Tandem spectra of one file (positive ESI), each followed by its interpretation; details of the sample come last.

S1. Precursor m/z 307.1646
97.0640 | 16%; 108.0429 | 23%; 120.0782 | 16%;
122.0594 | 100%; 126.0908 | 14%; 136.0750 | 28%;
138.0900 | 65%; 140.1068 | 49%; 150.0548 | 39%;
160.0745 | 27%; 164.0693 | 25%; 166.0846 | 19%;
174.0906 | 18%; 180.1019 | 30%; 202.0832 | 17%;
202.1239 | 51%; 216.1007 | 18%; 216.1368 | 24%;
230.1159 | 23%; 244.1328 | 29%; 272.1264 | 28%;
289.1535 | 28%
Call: C16H23N2O4+; most likely C16H22N2O4 as [M+H]+. No structure assigned. Confidence 0.87. RT 290 s.
Peak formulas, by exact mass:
97.0640 C6H9O+
108.0429 C6H6NO+
122.0594 C7H8NO+
126.0908 C7H12NO+
136.0750 C8H10NO+
138.0900 C8H12NO+
140.1068 C8H14NO+
150.0548 C8H8NO2+
160.0745 C10H10NO+
164.0693 C9H10NO2+
174.0906 C11H12NO+
180.1019 C10H14NO2+
202.1239 C13H16NO+
216.1007 C13H14NO2+
230.1159 C14H16NO2+
244.1328 C15H18NO2+
272.1264 C16H18NO3+
289.1535 C16H21N2O3+

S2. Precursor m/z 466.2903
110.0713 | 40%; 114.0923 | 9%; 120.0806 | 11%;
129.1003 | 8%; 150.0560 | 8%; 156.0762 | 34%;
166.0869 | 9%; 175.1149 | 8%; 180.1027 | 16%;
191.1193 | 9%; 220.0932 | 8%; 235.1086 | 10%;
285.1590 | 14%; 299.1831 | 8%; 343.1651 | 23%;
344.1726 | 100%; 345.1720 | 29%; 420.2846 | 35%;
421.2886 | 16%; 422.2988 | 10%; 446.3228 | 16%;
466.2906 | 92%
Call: Precursor loses CH2O2 to 420.2846. RT 293 s.

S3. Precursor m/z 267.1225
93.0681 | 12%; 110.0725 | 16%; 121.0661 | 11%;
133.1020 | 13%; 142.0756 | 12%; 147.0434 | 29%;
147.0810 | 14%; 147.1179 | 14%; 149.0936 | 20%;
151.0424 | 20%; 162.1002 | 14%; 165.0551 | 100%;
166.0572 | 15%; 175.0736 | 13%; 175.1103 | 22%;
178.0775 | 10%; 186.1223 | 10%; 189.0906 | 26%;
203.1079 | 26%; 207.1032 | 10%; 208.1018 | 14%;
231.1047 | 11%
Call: Ion formula probably C14H19O5+. Confidence 0.77. RT 295 s.
Ranked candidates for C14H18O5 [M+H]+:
6-(2,5-dimethoxyphenyl)-6-oxohexanoic acid, COc1ccc(OC)c(C(=O)CCCCC(=O)O)c1, p=19%
6-(2,3-dimethoxyphenyl)-6-oxohexanoic acid, COc1cccc(C(=O)CCCCC(=O)O)c1OC, p=11%
5-(2,5-dimethoxyphenyl)-3-methyl-5-oxopentanoic acid, COc1ccc(OC)c(C(=O)CC(C)CC(=O)O)c1, p=5%
other, p=65%
Peak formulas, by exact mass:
121.0661 C8H9O+
133.1020 C10H13+
147.0434 C9H7O2+
147.0810 C10H11O+
147.1179 C11H15+
165.0551 C9H9O3+
175.1103 C12H15O+
189.0906 C12H13O2+
203.1079 C13H15O2+
207.1032 C12H15O3+
231.1047 C14H15O3+

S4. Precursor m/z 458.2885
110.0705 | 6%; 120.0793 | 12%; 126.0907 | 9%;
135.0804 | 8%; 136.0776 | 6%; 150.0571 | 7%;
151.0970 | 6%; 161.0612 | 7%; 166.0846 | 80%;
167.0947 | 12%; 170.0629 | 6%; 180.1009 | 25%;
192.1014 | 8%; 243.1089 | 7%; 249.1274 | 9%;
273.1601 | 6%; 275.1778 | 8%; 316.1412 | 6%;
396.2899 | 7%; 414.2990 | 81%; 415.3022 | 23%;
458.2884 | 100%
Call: Precursor loses CO2 to 414.2990. RT 297 s.

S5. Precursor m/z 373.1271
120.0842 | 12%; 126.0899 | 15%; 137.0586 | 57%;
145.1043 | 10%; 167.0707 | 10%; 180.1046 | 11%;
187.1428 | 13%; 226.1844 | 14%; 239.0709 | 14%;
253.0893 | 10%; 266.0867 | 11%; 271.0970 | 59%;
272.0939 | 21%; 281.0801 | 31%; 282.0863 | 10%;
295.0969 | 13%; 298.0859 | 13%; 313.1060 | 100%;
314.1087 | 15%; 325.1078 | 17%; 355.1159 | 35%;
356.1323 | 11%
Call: Ion formula probably C18H22NaO7+. This scan alone may not settle the call. Confidence 0.83. RT 298 s.
Peak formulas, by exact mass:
167.0707 C9H11O3+
253.0893 C16H13O3+
313.1060 C16H18NaO5+
325.1078 C17H18NaO5+
355.1159 C18H20NaO6+

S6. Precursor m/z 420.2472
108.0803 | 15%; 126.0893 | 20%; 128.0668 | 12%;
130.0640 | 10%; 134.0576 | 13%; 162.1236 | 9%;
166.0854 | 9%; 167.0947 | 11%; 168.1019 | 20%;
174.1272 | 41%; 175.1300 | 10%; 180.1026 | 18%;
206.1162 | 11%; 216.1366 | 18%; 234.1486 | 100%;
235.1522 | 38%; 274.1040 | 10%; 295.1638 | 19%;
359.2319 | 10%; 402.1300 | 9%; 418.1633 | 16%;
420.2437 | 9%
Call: Ion formula probably C22H34N3O5+. This scan alone may not settle the call. Confidence 0.72. RT 299 s.
Peak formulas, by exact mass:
108.0803 C7H10N+
130.0640 C9H8N+
162.1236 C6H16N3O2+
166.0854 C9H12NO2+
168.1019 C9H14NO2+
174.1272 C12H16N+
180.1026 C10H14NO2+
234.1486 C14H20NO2+
295.1638 C15H23N2O4+
359.2319 C21H31N2O3+

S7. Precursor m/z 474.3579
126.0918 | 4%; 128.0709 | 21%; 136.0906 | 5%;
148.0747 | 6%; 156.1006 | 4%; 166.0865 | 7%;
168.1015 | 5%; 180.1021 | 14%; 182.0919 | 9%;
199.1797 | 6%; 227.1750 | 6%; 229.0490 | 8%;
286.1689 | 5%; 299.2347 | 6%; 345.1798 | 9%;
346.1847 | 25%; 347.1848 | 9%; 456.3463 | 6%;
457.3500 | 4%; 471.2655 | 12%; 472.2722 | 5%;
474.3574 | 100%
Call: Ion formula probably C29H48NO4+. This scan alone may not settle the call. RT 301 s.

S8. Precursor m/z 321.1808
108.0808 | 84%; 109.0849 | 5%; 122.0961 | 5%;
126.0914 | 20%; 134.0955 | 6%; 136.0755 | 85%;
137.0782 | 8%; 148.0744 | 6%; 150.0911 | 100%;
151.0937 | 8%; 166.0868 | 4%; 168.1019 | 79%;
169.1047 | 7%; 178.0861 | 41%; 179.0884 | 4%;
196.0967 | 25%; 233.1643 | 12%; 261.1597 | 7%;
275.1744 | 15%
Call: C17H25N2O4+; most likely C17H24N2O4 as [M+H]+. No structure assigned. Confidence 0.90. RT 302 s.
Peak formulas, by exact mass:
108.0808 C7H10N+
122.0961 C8H12N+
126.0914 C7H12NO+
134.0955 C9H12N+
136.0755 C8H10NO+
148.0744 C9H10NO+
150.0911 C9H12NO+
166.0868 C9H12NO2+
168.1019 C9H14NO2+
178.0861 C10H12NO2+
196.0967 C10H14NO3+
233.1643 C14H21N2O+
261.1597 C15H21N2O2+
275.1744 C16H23N2O2+

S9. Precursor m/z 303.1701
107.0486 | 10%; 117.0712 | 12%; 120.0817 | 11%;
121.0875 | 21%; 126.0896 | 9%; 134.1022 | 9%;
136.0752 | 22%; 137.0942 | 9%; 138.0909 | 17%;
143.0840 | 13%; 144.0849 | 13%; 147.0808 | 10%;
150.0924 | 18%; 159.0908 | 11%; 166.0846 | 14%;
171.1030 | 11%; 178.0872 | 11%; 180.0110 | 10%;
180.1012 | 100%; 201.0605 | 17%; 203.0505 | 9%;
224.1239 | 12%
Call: C17H23N2O3+; most likely C17H22N2O3 as [M+H]+. No structure assigned. This scan alone may not settle the call. Confidence 0.71. RT 304 s.
Peak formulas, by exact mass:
107.0486 C7H7O+
117.0712 C9H9+
120.0817 C8H10N+
121.0875 C5H13O3+
136.0752 C8H10NO+
138.0909 C8H12NO+
147.0808 C10H11O+
150.0924 C9H12NO+
159.0908 C10H11N2+
171.1030 C9H15O3+
178.0872 C10H12NO2+
180.1012 C10H14NO2+

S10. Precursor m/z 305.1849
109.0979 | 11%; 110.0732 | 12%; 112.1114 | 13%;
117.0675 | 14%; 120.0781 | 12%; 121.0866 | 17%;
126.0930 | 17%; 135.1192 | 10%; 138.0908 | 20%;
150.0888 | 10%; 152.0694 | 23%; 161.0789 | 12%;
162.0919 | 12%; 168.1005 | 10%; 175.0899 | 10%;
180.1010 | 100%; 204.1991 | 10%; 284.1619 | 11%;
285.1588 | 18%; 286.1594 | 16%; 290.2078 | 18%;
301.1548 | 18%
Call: Ion formula probably C17H25N2O3+. This scan alone may not settle the call. Confidence 0.73. RT 308 s.
Peak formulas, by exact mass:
112.1114 C7H14N+
117.0675 C4H9N2O2+
121.0866 C5H13O3+
126.0930 C7H12NO+
138.0908 C8H12NO+
152.0694 C8H10NO2+
162.0919 C10H12NO+
168.1005 C9H14NO2+
180.1010 C10H14NO2+

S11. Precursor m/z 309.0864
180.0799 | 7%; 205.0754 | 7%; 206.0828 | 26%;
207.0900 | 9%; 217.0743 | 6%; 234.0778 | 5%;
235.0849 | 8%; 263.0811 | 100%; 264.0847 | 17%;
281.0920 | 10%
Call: [M+H]+ of C17H12N2O4, probably Flazin, O=C(O)c1cc2c([nH]c3ccccc32)c(-c2ccc(CO)o2)n1. Confidence 0.81. RT 312 s.
Ranked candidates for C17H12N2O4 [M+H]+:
Flazin, O=C(O)c1cc2c([nH]c3ccccc32)c(-c2ccc(CO)o2)n1, p=81%
other, p=19%
Peak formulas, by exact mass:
180.0799 C13H10N+
205.0754 C14H9N2+
263.0811 C16H11N2O2+
281.0920 C16H13N2O3+

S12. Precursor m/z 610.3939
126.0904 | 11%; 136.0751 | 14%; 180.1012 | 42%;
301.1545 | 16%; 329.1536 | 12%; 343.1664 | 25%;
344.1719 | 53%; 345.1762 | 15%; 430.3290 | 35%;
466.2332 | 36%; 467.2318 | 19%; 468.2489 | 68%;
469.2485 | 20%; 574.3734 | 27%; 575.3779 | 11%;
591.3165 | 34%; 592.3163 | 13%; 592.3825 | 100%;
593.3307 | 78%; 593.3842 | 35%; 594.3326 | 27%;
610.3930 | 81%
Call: C33H56NO9+; most likely C33H55NO9 as [M+H]+. No structure assigned. This scan alone may not settle the call. Confidence 0.79. RT 314 s.
Peak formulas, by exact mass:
126.0904 C7H12NO+
136.0751 C8H10NO+
180.1012 C10H14NO2+
329.1536 C23H21O2+
344.1719 C16H26NO7+
467.2318 C24H35O9+
469.2485 C24H37O9+
574.3734 C33H52NO7+
592.3825 C33H54NO8+
610.3930 precursor

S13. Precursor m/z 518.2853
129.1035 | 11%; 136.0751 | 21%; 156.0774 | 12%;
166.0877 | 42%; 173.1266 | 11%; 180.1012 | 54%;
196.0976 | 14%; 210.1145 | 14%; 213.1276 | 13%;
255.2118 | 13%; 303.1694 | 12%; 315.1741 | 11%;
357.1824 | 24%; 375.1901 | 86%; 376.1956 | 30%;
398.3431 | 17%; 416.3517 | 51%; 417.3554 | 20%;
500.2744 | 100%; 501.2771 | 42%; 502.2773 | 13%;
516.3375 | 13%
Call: A weak lead: PC 15:0, C23H46NO8P, [M+Na]+. This ion alone may not settle the call. Confidence 0.58. RT 316 s.
Peak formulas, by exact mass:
166.0877 C9H12NO2+
196.0976 C10H14NO3+
315.1741 C16H28O4P+
357.1824 C16H31NaO5P+
500.2744 C23H44NNaO7P+

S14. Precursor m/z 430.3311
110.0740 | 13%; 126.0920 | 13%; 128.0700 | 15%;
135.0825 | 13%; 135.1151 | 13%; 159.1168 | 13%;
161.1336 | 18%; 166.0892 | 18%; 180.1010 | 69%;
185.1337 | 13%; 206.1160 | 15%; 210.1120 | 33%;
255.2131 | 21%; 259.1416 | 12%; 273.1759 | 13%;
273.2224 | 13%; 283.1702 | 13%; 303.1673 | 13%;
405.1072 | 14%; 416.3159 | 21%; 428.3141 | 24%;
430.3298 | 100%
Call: Ion formula probably C27H44NO3+. This scan alone may not settle the call. Confidence 0.82. RT 318 s.
Peak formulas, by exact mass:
126.0920 C7H12NO+
128.0700 C6H10NO2+
135.0825 C9H11O+
159.1168 C12H15+
161.1336 C12H17+
180.1010 C10H14NO2+
185.1337 C14H17+
206.1160 C12H16NO2+
210.1120 C11H16NO3+
255.2131 C19H27+
273.2224 C19H29O+
416.3159 C26H42NO3+
430.3298 precursor

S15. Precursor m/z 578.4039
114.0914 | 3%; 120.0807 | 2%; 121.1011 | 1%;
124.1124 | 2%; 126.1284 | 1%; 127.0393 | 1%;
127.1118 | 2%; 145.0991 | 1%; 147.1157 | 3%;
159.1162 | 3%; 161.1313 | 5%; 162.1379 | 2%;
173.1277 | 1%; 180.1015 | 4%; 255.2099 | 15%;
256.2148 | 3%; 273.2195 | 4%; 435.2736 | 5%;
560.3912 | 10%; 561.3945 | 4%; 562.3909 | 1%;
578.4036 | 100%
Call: Tentatively CC1CCC2(NC1)OC1CC3C4CCC5CC(OC6OC(CO)C(O)C(O)C6O)CCC5(C)C4CCC3(C)C1C2C or a related isomer (C33H55NO7, [M+H]+). Confidence 0.68. RT 319 s.
Ranked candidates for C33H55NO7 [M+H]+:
CC1CCC2(NC1)OC1CC3C4CCC5CC(OC6OC(CO)C(O)C(O)C6O)CCC5(C)C4CCC3(C)C1C2C, p=68%
other, p=32%
Peak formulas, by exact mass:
114.0914 C6H12NO+
120.0807 C8H10N+
121.1011 C9H13+
124.1124 C8H14N+
126.1284 C8H16N+
127.0393 C6H7O3+
127.1118 C8H15O+
147.1157 C11H15+
159.1162 C12H15+
161.1313 C12H17+
180.1015 C10H14NO2+
255.2099 C19H27+
273.2195 C19H29O+
435.2736 C25H39O6+
560.3912 C33H54NO6+
578.4036 precursor

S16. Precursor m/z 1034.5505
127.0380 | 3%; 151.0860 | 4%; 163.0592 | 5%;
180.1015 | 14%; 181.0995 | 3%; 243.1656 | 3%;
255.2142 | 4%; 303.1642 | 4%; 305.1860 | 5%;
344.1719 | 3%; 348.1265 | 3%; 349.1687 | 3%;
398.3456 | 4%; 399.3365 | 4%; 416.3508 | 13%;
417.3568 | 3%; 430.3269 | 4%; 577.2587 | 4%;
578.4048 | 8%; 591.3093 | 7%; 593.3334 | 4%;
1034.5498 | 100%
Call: [M+H]+ of C50H83NO21; probably Tomatine, CC1CCC2(NC1)OC1CC3C4CCC5CC(OC6OC(CO)C(OC7OC(CO)C(O)C(OC8OCC(O)C(O)C8O)C7OC7OC(CO)C(O)C(O)C7O)C(O)C6O)CCC5(C)C4CCC3(C)C1C2C or a near isomer. Confidence 0.80. RT 319 s.
Ranked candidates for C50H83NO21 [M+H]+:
Tomatine, CC1CCC2(NC1)OC1CC3C4CCC5CC(OC6OC(CO)C(OC7OC(CO)C(O)C(OC8OCC(O)C(O)C8O)C7OC7OC(CO)C(O)C(O)C7O)C(O)C6O)CCC5(C)C4CCC3(C)C1C2C, p=80%
CC1CCC2(NC1)OC1CC3C4CCC5CC(OC6OC(CO)C(OC7OC(CO)C(OC8OCC(O)C(O)C8O)C(O)C7OC7OC(CO)C(O)C(O)C7O)C(O)C6O)CCC5(C)C4CCC3(C)C1C2C, p=8%
CC1CCC2(NC1)OC1CC3C4CCC5CC(OC6OC(CO)C(OC7OC(CO)C(O)C(OC8OCC(O)C(O)C8O)C7O)C(O)C6OC6OC(CO)C(O)C(O)C6O)CCC5(C)C4CCC3(C)C1C2C, p=4%
other, p=8%
Peak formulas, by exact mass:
127.0380 C6H7O3+
163.0592 C6H11O5+
180.1015 C10H14NO2+
181.0995 C14H13+
255.2142 C19H27+
344.1719 C16H26NO7+
398.3456 C27H44NO+
416.3508 C27H46NO2+
578.4048 C33H56NO7+
1034.5498 precursor

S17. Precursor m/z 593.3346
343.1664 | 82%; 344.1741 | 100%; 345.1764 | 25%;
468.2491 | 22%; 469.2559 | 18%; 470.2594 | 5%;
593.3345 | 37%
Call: C33H45N4O6+; most likely C33H44N4O6 as [M+H]+. No structure assigned. Class: Tetrapyrroles and derivatives. Confidence 0.88. RT 320 s.
Ranked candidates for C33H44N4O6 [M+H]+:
CCC1=C(C)C(=O)NC1CC1=NC(=Cc2[nH]c(CC3NC(=O)C(CC)C3C)c(C)c2CCC(=O)O)C(CCC(=O)O)=C1C (in silico), p=12%
CCC=C(C)C(Cc1[nH]c(C=C2N=C(CC3NC(=O)C(C)=C3CC)C(C)=C2CCC(=O)O)c(CCC(=O)O)c1C)NC=O, p=4%
other, p=84%
Peak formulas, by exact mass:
469.2559 C28H37O6+
593.3345 precursor

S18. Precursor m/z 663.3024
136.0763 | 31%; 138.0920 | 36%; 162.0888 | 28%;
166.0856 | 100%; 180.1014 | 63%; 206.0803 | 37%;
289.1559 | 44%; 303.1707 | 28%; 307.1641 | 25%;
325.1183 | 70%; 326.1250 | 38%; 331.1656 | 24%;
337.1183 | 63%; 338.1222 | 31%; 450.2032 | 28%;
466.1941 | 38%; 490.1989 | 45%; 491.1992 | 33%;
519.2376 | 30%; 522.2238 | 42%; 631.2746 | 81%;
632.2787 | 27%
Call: C35H43N4O9+; most likely C35H42N4O9 as [M+H]+. No structure assigned. This scan alone may not settle the call. Confidence 0.74. RT 321 s.
Ranked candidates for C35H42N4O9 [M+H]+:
COC(=O)C1C(=O)c2c([nH]c(Cc3[nH]c(C=O)c(C)c3CCO)c2C)C1c1[nH]c(CC2NC(=O)C(CCO)=C2C)c(C)c1CCC(=O)O (in silico), p=16%
other, p=84%
Peak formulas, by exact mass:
136.0763 C8H10NO+
138.0920 C8H12NO+
162.0888 C5H12N3O3+
166.0856 C9H12NO2+
180.1014 C10H14NO2+
289.1559 C16H21N2O3+
303.1707 C17H23N2O3+
326.1250 C15H20NO7+
631.2746 C34H39N4O8+

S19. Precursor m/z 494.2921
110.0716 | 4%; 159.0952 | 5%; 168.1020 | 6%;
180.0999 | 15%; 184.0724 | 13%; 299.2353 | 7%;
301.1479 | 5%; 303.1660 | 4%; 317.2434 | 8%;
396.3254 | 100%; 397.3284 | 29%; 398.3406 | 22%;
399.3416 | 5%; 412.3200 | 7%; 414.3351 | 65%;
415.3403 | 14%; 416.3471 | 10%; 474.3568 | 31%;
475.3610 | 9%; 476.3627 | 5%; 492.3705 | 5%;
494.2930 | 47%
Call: C27H44NO5S+; most likely C27H43NO5S as [M+H]+. No structure assigned. This scan alone may not settle the call. Confidence 0.76. RT 327 s.
Peak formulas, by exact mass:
168.1020 C9H14NO2+
299.2353 C21H31O+
301.1479 C15H25O4S+
396.3254 C27H42NO+
398.3406 C27H44NO+
412.3200 C27H42NO2+
414.3351 C27H44NO2+
494.2930 precursor

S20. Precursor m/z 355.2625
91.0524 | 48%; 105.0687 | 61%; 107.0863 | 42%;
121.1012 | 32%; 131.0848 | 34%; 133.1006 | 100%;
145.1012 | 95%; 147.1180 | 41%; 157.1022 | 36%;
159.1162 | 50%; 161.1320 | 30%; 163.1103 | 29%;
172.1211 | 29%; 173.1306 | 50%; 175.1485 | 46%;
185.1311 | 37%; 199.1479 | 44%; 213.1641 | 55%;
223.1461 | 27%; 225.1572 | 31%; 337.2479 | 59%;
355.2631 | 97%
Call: Ion formula probably C24H35O2+. Confidence 0.79. RT 333 s.
Peak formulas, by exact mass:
105.0687 C8H9+
107.0863 C8H11+
121.1012 C9H13+
131.0848 C10H11+
133.1006 C10H13+
145.1012 C11H13+
147.1180 C11H15+
157.1022 C12H13+
159.1162 C12H15+
161.1320 C12H17+
163.1103 C11H15O+
175.1485 C13H19+
185.1311 C14H17+
199.1479 C15H19+
213.1641 C16H21+
223.1461 C17H19+
355.2631 precursor

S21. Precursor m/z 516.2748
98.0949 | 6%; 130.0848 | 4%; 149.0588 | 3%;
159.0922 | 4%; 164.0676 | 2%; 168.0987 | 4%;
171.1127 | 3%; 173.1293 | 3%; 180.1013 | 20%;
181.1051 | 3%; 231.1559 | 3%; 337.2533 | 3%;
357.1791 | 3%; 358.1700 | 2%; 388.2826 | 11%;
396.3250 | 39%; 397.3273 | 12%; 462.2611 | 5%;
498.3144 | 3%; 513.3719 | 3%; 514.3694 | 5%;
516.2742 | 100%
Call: Ion formula probably C27H43NNaO5S+. This ion alone may not settle the call. Confidence 0.68. RT 333 s.
Peak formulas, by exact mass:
98.0949 C6H12N+
130.0848 C6H12NO2+
164.0676 C7H11NNaO2+
168.0987 C7H15NNaO2+
396.3250 C25H43NNaO+
516.2742 precursor

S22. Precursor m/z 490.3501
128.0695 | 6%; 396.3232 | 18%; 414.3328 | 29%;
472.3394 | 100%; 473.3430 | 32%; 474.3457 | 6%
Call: Ion formula probably C29H48NO5+. This scan alone may not settle the call. Confidence 0.72. RT 336 s.
Peak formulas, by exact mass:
128.0695 C6H10NO2+
472.3394 C29H46NO4+

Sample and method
Organisms in the study include: Homo sapiens, Rattus norvegicus
Mass spectrometer: maXis
Preparation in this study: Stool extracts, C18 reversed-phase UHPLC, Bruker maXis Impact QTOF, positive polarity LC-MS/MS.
Material: stool
Method: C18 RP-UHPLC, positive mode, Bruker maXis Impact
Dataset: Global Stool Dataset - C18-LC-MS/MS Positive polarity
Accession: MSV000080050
